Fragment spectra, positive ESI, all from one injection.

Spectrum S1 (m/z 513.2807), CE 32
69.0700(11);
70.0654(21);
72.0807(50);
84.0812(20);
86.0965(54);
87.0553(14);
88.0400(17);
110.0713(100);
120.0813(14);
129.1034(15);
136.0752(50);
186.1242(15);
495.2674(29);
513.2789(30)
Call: Ion formula probably C26H37N6O5+. This spectrum alone may not be enough to confirm it. The spectrum may be mixed. Retention 7.8 min.
Peak assignments: m/z 69.0700 C5H9+; m/z 70.0654 C4H8N+; m/z 72.0807 C4H10N+; m/z 84.0812 C5H10N+; m/z 86.0965 C5H12N+; m/z 87.0553 C3H7N2O+; m/z 88.0400 C3H6NO2+; m/z 110.0713 C5H8N3+; m/z 120.0813 C8H10N+; m/z 136.0752 C8H10NO+; m/z 186.1242 C8H16N3O2+; m/z 513.2789 C26H37N6O5+ (precursor)
Ranked candidates for C26H36N6O5 [M+H]+: 0.24 Angiotensin I/II (5-8), CCC(C)C(N)C(=O)NC(Cc1cnc[nH]1)C(=O)N1CCCC1C(=O)NC(Cc1ccccc1)C(=O)O; 0.76 something else

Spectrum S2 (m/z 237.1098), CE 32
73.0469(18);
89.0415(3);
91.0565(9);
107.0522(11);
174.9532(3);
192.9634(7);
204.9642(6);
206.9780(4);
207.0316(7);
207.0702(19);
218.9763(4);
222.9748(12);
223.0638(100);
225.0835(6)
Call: Likely siloxane background ion. The spectrum may be mixed. Retention 7.8 min.

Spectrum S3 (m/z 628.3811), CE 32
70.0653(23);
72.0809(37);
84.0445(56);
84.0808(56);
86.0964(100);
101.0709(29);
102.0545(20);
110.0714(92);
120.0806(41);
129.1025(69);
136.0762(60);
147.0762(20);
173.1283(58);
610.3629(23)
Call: Fragments with one fitting formula: 173.1283 C8H17N2O2+, 147.0762 C5H11N2O3+, 136.0762 C8H10NO+, 129.1025 C6H13N2O+, 120.0806 C8H10N+, 110.0714 C5H8N3+, 102.0545 C4H8NO2+, 101.0709 C4H9N2O+, 86.0964 C5H12N+, 84.0808 C5H10N+, 84.0445 C4H6NO+, 72.0809 C4H10N+, 70.0653 C4H8N+. Ranked ion formulas (unconfirmed): C31H54N3O10+ 0.47. The spectrum may be mixed. Retention 7.8 min.

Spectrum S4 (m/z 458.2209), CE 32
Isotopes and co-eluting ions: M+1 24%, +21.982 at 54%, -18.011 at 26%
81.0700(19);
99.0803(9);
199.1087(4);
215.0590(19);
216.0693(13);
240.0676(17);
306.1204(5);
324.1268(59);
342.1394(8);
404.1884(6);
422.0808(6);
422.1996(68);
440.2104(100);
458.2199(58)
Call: Mass differences fit H2O to 440.2104, 2 H2O to 422.1996. Fragments with one fitting formula: 99.0803 C6H11O+, 81.0700 C6H9+. Retention 7.8 min.

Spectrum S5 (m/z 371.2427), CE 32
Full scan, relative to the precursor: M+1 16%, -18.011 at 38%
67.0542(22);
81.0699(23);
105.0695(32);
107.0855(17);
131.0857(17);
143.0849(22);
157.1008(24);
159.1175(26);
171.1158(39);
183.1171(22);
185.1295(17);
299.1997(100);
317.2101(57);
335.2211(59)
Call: Tentatively 15(R),19(R)-hydroxy Prostaglandin F2-alpha, CC(O)CCCC(O)C=CC1C(O)CC(O)C1CC=CCCCC(=O)O or a related isomer (C20H34O6, [M+H]+). Retention 7.9 min.
Peak assignments: m/z 67.0542 C5H7+; m/z 81.0699 C6H9+; m/z 105.0695 C8H9+; m/z 107.0855 C8H11+; m/z 131.0857 C10H11+; m/z 143.0849 C11H11+; m/z 157.1008 C12H13+; m/z 159.1175 C12H15+; m/z 183.1171 C14H15+; m/z 299.1997 C20H27O2+; m/z 335.2211 C20H31O4+

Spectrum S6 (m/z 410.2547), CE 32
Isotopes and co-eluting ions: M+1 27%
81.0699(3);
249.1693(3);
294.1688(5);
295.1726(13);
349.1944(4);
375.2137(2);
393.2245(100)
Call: Composition C22H36NO6+; not identified further. This scan alone may not settle the call. Retention 7.9 min.

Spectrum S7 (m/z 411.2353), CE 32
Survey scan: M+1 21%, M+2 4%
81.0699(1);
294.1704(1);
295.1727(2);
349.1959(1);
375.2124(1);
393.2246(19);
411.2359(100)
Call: Likely formula C20H36O7 ([M+Na]+, ion C20H36NaO7+). Retention 7.9 min.
Peak assignments: m/z 393.2246 C20H34NaO6+; m/z 411.2359 C20H36NaO7+ (precursor)

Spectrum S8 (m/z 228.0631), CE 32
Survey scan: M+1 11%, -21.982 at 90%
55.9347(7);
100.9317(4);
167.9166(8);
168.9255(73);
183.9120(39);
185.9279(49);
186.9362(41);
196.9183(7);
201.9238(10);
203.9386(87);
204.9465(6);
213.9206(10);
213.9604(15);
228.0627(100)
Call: Likely inorganic or metal-containing ion. Retention 7.9 min.

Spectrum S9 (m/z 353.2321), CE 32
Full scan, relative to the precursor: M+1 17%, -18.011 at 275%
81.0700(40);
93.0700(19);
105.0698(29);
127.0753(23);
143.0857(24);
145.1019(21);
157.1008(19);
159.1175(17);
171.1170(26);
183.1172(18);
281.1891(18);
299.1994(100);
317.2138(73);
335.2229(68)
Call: Likely formula C20H32O5 ([M+H]+, ion C20H33O5+). Retention 7.9 min.
Peak assignments: m/z 81.0700 C6H9+; m/z 93.0700 C7H9+; m/z 105.0698 C8H9+; m/z 127.0753 C7H11O2+; m/z 143.0857 C11H11+; m/z 145.1019 C11H13+; m/z 157.1008 C12H13+; m/z 159.1175 C12H15+; m/z 171.1170 C13H15+; m/z 183.1172 C14H15+; m/z 335.2229 C20H31O4+
Ranked candidates for C20H32O5 [M+H]+: 0.14 15-keto Prostaglandin E1, CCCCCC(=O)C=CC1C(O)CC(=O)C1CCCCCCC(=O)O; 0.08 20-hydroxy prostaglandin A1, O=C(O)CCCCCCC1C(=O)C=CC1C=CC(O)CCCCCO; 0.78 something else

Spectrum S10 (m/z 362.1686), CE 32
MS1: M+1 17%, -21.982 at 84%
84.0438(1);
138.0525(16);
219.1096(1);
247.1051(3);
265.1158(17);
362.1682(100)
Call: Tentatively CC(C)CC(NC(=O)C1CCC(=O)N1)C(=O)N1CCCC1C(=O)O or a related isomer (C16H25N3O5, [M+Na]+). Retention 7.9 min.
Peak assignments: m/z 84.0438 C4H6NO+; m/z 138.0525 C5H9NNaO2+; m/z 219.1096 C10H16N2NaO2+; m/z 247.1051 C11H16N2NaO3+; m/z 265.1158 C11H18N2NaO4+; m/z 362.1682 C16H25N3NaO5+ (precursor)
Ranked candidates for C16H25N3O5 [M+Na]+: 0.29 CCC(C)C(NC(=O)C1CCC(=O)N1)C(=O)N1CCCC1C(=O)O; 0.26 CC(C)CC(NC(=O)C1CCC(=O)N1)C(=O)N1CCCC1C(=O)O; 0.45 something else

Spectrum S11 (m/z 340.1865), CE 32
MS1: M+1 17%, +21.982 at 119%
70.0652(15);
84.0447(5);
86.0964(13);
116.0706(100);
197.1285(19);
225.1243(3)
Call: Tentatively CCC(C)C(NC(=O)C1CCC(=O)N1)C(=O)N1CCCC1C(=O)O or a related isomer (C16H25N3O5, [M+H]+). Retention 7.9 min.
Peak assignments: m/z 70.0652 C4H8N+; m/z 84.0447 C4H6NO+; m/z 86.0964 C5H12N+; m/z 116.0706 C5H10NO2+; m/z 197.1285 C10H17N2O2+
Ranked candidates for C16H25N3O5 [M+H]+: 0.60 CCC(C)C(NC(=O)C1CCC(=O)N1)C(=O)N1CCCC1C(=O)O; 0.11 CC(C)CC(NC(=O)C1CCC(=O)N1)C(=O)N1CCCC1C(=O)O; 0.29 something else

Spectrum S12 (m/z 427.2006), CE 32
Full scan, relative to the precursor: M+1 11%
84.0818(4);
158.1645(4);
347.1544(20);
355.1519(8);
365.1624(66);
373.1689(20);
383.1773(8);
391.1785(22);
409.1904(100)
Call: Mass differences fit H2O to 409.1904, 3 H2O to 373.1689. Retention 7.9 min.

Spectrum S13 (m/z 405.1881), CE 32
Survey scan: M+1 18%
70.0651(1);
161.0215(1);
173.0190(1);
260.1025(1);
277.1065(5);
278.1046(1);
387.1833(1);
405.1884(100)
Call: Fragments with one fitting formula: 70.0651 C4H8N+. Retention 7.9 min.

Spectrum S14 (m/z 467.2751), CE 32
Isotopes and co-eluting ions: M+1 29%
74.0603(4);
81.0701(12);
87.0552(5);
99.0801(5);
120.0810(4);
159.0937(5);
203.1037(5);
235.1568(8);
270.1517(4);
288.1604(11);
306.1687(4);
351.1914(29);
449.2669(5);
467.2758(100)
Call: Fragments with one fitting formula: 120.0810 C8H10N+, 99.0801 C6H11O+, 87.0552 C3H7N2O+, 81.0701 C6H9+, 74.0603 C3H8NO+. Retention 7.9 min.

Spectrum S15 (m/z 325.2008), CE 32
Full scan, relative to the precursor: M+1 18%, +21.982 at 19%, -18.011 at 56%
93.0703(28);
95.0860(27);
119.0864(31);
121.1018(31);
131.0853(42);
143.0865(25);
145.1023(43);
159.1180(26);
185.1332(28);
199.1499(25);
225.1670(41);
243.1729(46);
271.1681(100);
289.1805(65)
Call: Composition C18H29O5+; not identified further. Retention 7.9 min.
Peak assignments: m/z 93.0703 C7H9+; m/z 95.0860 C7H11+; m/z 119.0864 C9H11+; m/z 121.1018 C9H13+; m/z 131.0853 C10H11+; m/z 143.0865 C11H11+; m/z 289.1805 C18H25O3+

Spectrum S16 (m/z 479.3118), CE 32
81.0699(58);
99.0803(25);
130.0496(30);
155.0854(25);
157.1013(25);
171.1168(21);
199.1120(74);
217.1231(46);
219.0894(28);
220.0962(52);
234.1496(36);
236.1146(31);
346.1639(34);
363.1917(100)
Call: Ranked ion formulas (unconfirmed): C26H43N2O6+ 0.55. Assuming C26H43N2O6+: assigned ions: 363.1917 C19H27N2O5+, 234.1496 C14H20NO2+, 220.0962 C12H14NO3+, 217.1231 C14H17O2+, 199.1120 C14H15O+, 171.1168 C13H15+, 157.1013 C12H13+, 155.0854 C12H11+, 130.0496 C5H8NO3+, 99.0803 C6H11O+, 81.0699 C6H9+. The spectrum may be mixed. Retention 7.9 min.

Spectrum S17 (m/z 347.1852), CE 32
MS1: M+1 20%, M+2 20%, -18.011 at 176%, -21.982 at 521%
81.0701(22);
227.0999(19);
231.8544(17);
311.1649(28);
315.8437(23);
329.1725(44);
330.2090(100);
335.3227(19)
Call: Composition C20H27O5+; not identified further. Retention 7.9 min.

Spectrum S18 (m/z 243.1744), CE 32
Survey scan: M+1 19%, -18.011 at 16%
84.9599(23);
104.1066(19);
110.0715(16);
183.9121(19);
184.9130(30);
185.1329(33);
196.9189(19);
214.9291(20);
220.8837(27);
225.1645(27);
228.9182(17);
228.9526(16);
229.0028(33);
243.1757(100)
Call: Ion formula probably C17H23O+. Retention 7.9 min.

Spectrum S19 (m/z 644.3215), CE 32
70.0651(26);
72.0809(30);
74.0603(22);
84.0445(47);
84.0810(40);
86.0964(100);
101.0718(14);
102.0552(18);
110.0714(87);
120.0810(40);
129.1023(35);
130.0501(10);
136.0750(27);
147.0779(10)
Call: Fragments with one fitting formula: 130.0501 C5H8NO3+, 129.1023 C6H13N2O+, 120.0810 C8H10N+, 110.0714 C5H8N3+, 102.0552 C4H8NO2+, 86.0964 C5H12N+, 84.0810 C5H10N+, 84.0445 C4H6NO+, 74.0603 C3H8NO+, 72.0809 C4H10N+, 70.0651 C4H8N+. Ranked ion formulas (unconfirmed): C30H50N3O10S+ 0.12. The spectrum may be mixed. Retention 7.9 min.

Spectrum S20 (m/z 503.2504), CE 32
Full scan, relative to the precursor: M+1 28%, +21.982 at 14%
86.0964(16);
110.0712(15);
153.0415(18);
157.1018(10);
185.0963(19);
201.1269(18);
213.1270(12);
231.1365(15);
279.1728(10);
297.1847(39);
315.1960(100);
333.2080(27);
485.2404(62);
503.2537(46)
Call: Mass differences fit H2O to 485.2404. Fragments with one fitting formula: 157.1018 C12H13+, 110.0712 C5H8N3+, 86.0964 C5H12N+. Ranked ion formulas (unconfirmed): C25H35N4O7+ 0.34. Retention 7.9 min.

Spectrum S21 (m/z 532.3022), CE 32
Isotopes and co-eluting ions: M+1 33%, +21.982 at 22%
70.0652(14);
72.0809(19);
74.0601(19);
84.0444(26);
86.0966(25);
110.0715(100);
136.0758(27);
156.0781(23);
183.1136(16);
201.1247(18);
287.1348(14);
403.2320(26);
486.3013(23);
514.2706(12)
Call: Fragments with one fitting formula: 136.0758 C8H10NO+, 110.0715 C5H8N3+, 86.0966 C5H12N+, 84.0444 C4H6NO+, 74.0601 C3H8NO+, 72.0809 C4H10N+, 70.0652 C4H8N+. Retention 8.0 min.

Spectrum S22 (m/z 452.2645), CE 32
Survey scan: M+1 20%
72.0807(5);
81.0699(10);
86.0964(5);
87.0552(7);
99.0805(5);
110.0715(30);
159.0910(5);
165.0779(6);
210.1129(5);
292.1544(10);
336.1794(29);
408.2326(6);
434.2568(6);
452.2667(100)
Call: Ion formula probably C24H38NO7+. This scan alone may not settle the call. Retention 8.0 min.

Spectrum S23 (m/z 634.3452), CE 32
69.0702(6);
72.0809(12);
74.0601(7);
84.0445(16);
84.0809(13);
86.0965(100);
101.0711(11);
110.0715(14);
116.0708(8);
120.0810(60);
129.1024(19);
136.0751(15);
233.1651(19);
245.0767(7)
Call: Ion formula probably C31H48N5O9+. This spectrum alone may not be enough to confirm it. The spectrum may be mixed. Retention 8.0 min.
Peak assignments: m/z 69.0702 C5H9+; m/z 72.0809 C4H10N+; m/z 74.0601 C3H8NO+; m/z 84.0445 C4H6NO+; m/z 84.0809 C5H10N+; m/z 86.0965 C5H12N+; m/z 101.0711 C4H9N2O+; m/z 110.0715 C5H8N3+; m/z 116.0708 C5H10NO2+; m/z 120.0810 C8H10N+; m/z 129.1024 C6H13N2O+; m/z 136.0751 C8H10NO+; m/z 233.1651 C14H21N2O+; m/z 245.0767 C9H13N2O6+

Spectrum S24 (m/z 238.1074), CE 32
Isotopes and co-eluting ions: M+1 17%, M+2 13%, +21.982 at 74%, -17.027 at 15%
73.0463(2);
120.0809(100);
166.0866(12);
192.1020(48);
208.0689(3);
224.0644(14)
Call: Tentatively N-lactoyl-phenylalanine, CC(O)C(=O)NC(Cc1ccccc1)C(=O)O (C12H15NO4, [M+H]+). Retention 8.0 min.
Peak assignments: m/z 120.0809 C8H10N+; m/z 166.0866 C9H12NO2+; m/z 192.1020 C11H14NO2+
Ranked candidates for C12H15NO4 [M+H]+: 0.59 N-lactoyl-phenylalanine, CC(O)C(=O)NC(Cc1ccccc1)C(=O)O; 0.07 3-hydroxypropionyl phenylalanine, O=C(CCO)NC(Cc1ccccc1)C(=O)O; 0.34 something else

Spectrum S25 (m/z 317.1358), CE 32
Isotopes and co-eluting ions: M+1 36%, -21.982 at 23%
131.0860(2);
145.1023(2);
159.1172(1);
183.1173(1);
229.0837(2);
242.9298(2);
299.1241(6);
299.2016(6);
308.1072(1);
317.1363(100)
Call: Ion formula probably C16H22NaO5+. Retention 8.0 min.

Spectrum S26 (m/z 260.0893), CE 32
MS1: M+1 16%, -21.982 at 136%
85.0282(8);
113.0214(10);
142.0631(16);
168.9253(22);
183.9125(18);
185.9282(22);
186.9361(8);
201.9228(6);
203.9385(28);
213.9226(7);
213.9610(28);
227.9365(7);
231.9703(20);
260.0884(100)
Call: Ion formula probably C12H15NNaO4+. Much of the strong signal is not assigned to this ion. Retention 8.0 min.

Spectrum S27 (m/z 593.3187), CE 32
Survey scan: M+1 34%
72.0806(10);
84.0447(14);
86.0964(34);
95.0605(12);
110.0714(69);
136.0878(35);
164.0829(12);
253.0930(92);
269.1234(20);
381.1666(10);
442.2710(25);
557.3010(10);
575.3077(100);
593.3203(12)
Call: Mass differences fit H2O to 575.3077. Fragments with one fitting formula: 110.0714 C5H8N3+, 95.0605 C5H7N2+, 86.0964 C5H12N+, 84.0447 C4H6NO+, 72.0806 C4H10N+. Ranked ion formulas (unconfirmed): C29H45N4O9+ 0.39. Retention 8.0 min.

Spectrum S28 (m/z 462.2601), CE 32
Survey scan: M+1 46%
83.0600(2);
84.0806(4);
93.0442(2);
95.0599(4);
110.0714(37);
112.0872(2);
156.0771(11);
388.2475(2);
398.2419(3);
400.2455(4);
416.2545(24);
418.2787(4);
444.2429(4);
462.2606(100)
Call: Likely formula C24H35N3O6 ([M+H]+, ion C24H36N3O6+). Retention 8.0 min.
Peak assignments: m/z 83.0600 C4H7N2+; m/z 84.0806 C5H10N+; m/z 93.0442 C5H5N2+; m/z 95.0599 C5H7N2+; m/z 110.0714 C5H8N3+; m/z 112.0872 C5H10N3+; m/z 156.0771 C6H10N3O2+; m/z 388.2475 C23H34NO4+; m/z 416.2545 C23H34N3O4+; m/z 462.2606 C24H36N3O6+ (precursor)

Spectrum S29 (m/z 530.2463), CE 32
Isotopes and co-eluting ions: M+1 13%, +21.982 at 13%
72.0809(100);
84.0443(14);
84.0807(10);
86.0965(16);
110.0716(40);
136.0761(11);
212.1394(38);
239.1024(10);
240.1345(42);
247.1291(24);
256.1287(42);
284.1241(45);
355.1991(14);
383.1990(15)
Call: Ion formula probably C22H36N5O10+. This spectrum alone may not be enough to confirm it. Retention 8.0 min.
Peak assignments: m/z 72.0809 C4H10N+; m/z 84.0443 C4H6NO+; m/z 84.0807 C5H10N+; m/z 86.0965 C5H12N+; m/z 110.0716 C5H8N3+; m/z 136.0761 C8H10NO+; m/z 212.1394 C10H18N3O2+; m/z 239.1024 C11H15N2O4+; m/z 240.1345 C11H18N3O3+; m/z 247.1291 C10H19N2O5+; m/z 256.1287 C11H18N3O4+; m/z 284.1241 C12H18N3O5+

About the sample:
Sample origin: Homo sapiens
MS platform: Thermo Q Exactive HF-X Orbitrap
Material: seminal plasma
Birth outcome: Not-live birth
Clinical group: normal semen quality
Sample: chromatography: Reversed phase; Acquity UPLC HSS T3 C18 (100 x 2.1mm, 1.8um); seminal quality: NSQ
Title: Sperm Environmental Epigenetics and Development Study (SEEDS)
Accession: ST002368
